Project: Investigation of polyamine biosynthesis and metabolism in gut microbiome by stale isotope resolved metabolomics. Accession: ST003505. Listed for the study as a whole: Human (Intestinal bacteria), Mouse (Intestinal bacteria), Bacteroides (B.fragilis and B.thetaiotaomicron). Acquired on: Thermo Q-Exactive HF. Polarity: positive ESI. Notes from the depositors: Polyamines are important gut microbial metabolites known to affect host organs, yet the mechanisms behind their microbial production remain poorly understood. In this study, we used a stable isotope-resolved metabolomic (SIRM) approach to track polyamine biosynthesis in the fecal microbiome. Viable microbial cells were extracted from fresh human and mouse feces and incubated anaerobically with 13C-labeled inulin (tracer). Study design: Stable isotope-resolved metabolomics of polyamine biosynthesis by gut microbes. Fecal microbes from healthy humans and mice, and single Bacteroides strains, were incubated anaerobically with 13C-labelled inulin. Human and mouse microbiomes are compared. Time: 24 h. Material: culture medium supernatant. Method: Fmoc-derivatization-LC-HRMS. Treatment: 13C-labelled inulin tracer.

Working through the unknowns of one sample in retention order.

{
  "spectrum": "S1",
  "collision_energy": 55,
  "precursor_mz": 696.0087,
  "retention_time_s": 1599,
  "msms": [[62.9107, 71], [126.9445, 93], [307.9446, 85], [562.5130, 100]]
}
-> Likely inorganic or metal-containing ion. (p = 0.65)

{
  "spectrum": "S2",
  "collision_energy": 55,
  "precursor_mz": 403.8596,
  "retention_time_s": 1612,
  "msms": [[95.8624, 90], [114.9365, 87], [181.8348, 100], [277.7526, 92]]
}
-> Likely inorganic or metal-containing ion. (p = 0.65)

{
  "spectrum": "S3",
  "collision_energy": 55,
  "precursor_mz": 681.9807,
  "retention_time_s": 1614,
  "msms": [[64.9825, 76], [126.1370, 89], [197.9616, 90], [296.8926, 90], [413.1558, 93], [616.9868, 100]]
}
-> Likely inorganic or metal-containing ion. (p = 0.65)

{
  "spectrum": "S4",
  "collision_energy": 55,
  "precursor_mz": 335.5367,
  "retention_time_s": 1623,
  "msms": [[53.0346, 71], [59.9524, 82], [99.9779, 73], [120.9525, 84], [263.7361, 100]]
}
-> Likely inorganic or metal-containing ion. (p = 0.65)

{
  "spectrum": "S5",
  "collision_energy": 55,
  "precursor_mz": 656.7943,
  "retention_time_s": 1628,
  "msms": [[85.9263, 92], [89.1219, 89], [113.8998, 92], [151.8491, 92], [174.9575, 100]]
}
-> Likely inorganic or metal-containing ion. (p = 0.65)

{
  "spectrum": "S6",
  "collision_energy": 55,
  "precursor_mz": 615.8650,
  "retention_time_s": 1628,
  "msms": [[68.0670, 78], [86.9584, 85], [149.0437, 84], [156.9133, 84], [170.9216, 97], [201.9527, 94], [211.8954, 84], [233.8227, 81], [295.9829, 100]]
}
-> Likely inorganic or metal-containing ion. (p = 0.65)

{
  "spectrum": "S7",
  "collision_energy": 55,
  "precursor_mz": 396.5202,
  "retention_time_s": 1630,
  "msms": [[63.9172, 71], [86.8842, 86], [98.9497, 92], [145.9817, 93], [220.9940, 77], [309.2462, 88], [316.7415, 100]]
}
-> Likely inorganic or metal-containing ion. (p = 0.65)

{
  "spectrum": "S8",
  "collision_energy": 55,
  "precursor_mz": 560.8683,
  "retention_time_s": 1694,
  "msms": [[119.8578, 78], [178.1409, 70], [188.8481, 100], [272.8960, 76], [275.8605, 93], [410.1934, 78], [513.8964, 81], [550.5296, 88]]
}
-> Likely inorganic or metal-containing ion. (p = 0.65)

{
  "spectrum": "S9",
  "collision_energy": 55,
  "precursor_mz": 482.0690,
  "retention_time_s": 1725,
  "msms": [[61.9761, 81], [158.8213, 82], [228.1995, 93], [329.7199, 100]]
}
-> Likely inorganic or metal-containing ion. (p = 0.65)

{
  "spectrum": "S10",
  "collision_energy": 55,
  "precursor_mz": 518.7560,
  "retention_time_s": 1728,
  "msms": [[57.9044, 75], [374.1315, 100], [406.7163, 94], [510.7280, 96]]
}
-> Likely inorganic or metal-containing ion. (p = 0.65)

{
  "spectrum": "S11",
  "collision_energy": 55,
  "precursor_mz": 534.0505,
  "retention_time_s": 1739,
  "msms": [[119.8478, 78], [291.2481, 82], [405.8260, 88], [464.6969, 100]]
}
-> Likely inorganic or metal-containing ion. (p = 0.65)

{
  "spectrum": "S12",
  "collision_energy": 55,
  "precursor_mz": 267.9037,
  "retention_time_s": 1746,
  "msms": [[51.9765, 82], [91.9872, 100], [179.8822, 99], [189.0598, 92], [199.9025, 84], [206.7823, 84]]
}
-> Likely inorganic or metal-containing ion. (p = 0.65)

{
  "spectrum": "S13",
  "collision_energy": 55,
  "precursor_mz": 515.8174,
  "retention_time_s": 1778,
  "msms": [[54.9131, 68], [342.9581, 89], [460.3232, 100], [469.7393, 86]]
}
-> Likely inorganic or metal-containing ion. (p = 0.65)

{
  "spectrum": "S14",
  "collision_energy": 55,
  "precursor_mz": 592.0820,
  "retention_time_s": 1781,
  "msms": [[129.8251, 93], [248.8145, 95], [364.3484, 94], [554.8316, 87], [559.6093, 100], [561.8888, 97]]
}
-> Likely inorganic or metal-containing ion. (p = 0.65)

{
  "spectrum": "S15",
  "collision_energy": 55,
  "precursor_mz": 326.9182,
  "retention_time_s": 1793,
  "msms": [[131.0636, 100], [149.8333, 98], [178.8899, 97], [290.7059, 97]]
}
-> Likely inorganic or metal-containing ion. (p = 0.65)
